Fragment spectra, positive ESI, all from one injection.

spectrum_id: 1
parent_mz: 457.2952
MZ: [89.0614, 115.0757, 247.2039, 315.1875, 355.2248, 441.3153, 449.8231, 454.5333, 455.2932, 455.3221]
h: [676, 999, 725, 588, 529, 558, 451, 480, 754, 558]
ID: Ion formula probably C28H41O5+. Observed at 566 s.

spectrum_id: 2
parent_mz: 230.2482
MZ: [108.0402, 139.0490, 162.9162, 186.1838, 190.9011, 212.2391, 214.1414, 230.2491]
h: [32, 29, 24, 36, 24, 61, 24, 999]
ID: The ion is C14H32NO+. Observed at 565 s.

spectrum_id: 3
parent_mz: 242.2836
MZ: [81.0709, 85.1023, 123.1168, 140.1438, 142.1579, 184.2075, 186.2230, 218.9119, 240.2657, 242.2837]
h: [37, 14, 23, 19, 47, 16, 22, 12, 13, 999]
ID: The ion is C16H36N+. A better scan would help confirm this. Observed at 568 s.

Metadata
Mass spectrometer: maXis
Study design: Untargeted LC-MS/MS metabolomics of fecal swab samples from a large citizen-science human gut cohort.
Run type: blank
Project: AmericanGut3K dataset
Accession: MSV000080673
